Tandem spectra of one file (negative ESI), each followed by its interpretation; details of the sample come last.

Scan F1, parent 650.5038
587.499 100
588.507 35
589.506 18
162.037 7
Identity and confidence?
Reads as inorganic or metal-containing ion. It comes off at 394 s. Collision energy 20.

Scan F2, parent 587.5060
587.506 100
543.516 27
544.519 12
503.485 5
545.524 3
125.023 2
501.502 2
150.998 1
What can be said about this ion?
Ion C38H67O4-, likely [M-H]- of C38H68O4; structure open. A better scan would help confirm this. It comes off at 397 s. Collision energy 20.
Peak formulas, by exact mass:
- 501.502: C35H65O- (loss of C3H2O3)
- 503.485: C34H63O2- (loss of C4H4O2)
- 543.516: C37H67O2- (loss of CO2)
- 587.506: C38H67O4- precursor

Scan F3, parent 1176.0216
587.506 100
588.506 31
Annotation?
Ion formula C76H135O8-; adduct and structure open. Another ion of the same compound would help confirm this. Much of the strong signal is not assigned to this ion. It comes off at 394 s. Collision energy 20.

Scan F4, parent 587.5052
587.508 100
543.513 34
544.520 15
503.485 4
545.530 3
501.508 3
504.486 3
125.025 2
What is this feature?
Ion C38H67O4-, likely [M-H]- of C38H68O4; structure open. A better scan would help confirm this. It comes off at 390 s. Collision energy 20.
Peak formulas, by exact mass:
- 125.025: C6H5O3-
- 503.485: C34H63O2- (loss of C4H4O2)
- 543.513: C37H67O2- (loss of CO2)
- 587.508: C38H67O4- precursor

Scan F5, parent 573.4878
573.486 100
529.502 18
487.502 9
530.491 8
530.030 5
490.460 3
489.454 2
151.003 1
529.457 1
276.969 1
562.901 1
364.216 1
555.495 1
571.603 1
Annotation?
Ion formula C37H65O4-; adduct and structure open. A better scan would help confirm this. It comes off at 380 s. Collision energy 20.

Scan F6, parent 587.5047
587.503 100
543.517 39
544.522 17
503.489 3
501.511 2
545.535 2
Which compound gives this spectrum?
Ion C38H67O4-, likely [M-H]- of C38H68O4; structure open. A better scan would help confirm this. It comes off at 400 s. Collision energy 20.
Peak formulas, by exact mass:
- 543.517: C37H67O2- (loss of CO2)
- 587.503: C38H67O4- precursor

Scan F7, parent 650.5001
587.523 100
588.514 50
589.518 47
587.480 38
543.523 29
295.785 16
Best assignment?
Reads as inorganic or metal-containing ion. It comes off at 396 s. Collision energy 20.

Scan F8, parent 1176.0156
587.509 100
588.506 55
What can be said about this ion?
Ion formula C76H135O8-; adduct and structure open. Another ion of the same compound would help confirm this. Much of the strong signal is not assigned to this ion. It comes off at 396 s. Collision energy 20.

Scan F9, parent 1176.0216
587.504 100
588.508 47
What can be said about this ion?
Ion formula C76H135O8-; adduct and structure open. Another ion of the same compound would help confirm this. Much of the strong signal is not assigned to this ion. It comes off at 394 s. Collision energy 20.

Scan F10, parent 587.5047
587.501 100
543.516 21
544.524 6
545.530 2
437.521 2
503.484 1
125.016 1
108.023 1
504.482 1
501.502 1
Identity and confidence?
Ion C38H67O4-, likely [M-H]- of C38H68O4; structure open. A better scan would help confirm this. It comes off at 400 s. Collision energy 20.
Peak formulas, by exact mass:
- 501.502: C35H65O- (loss of C3H2O3)
- 503.484: C34H63O2- (loss of C4H4O2)
- 543.516: C37H67O2- (loss of CO2)
- 587.501: C38H67O4- precursor

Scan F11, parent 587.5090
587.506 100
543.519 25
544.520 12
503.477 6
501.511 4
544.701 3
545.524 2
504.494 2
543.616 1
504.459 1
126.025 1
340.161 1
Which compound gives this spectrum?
Ion C38H67O4-, likely [M-H]- of C38H68O4; structure open. A better scan would help confirm this. It comes off at 390 s. Collision energy 20.
Peak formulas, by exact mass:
- 543.519: C37H67O2- (loss of CO2)
- 587.506: C38H67O4- precursor

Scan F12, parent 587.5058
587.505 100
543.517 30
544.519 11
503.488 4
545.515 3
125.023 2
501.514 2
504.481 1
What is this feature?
Ion C38H67O4-, likely [M-H]- of C38H68O4; structure open. A better scan would help confirm this. It comes off at 391 s. Collision energy 20.
Peak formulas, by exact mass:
- 125.023: C6H5O3-
- 543.517: C37H67O2- (loss of CO2)
- 587.505: C38H67O4- precursor

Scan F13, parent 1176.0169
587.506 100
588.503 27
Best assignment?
Ion formula C76H135O8-; adduct and structure open. Another ion of the same compound would help confirm this. Much of the strong signal is not assigned to this ion. It comes off at 393 s. Collision energy 20.

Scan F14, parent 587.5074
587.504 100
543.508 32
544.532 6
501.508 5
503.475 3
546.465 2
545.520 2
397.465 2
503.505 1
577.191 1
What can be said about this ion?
Ion formula C38H67O4-; adduct and structure open. A better scan would help confirm this. It comes off at 400 s. Collision energy 20.

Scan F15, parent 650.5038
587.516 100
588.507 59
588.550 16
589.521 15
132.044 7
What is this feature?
Reads as inorganic or metal-containing ion. A better scan would help confirm this. It comes off at 395 s. Collision energy 20.

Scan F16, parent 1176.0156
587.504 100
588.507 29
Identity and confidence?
Ion formula C76H135O8-; adduct and structure open. Another ion of the same compound would help confirm this. Much of the strong signal is not assigned to this ion. It comes off at 395 s. Collision energy 20.

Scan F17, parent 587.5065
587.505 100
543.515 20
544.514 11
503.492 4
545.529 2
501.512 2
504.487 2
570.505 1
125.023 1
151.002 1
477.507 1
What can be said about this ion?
Ion C38H67O4-, likely [M-H]- of C38H68O4; structure open. A better scan would help confirm this. It comes off at 400 s. Collision energy 20.
Peak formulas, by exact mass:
- 543.515: C37H67O2- (loss of CO2)
- 587.505: C38H67O4- precursor

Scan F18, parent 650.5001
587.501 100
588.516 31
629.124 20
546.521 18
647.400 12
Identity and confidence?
Reads as inorganic or metal-containing ion. A better scan would help confirm this. It comes off at 396 s. Collision energy 20.

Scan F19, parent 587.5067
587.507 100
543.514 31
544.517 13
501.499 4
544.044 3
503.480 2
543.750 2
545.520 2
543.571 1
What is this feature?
Ion C38H67O4-, likely [M-H]- of C38H68O4; structure open. A better scan would help confirm this. It comes off at 399 s. Collision energy 20.
Peak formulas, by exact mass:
- 503.480: C34H63O2- (loss of C4H4O2)
- 543.514: C37H67O2- (loss of CO2)
- 587.507: C38H67O4- precursor

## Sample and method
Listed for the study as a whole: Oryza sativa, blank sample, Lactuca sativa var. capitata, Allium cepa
Instrument: Waters Xevo G2 Q-Tof
This injection: organism: Allium tuberosum; tissue: leaf, stem; growth med: soil (promix and vermiculite)
Study: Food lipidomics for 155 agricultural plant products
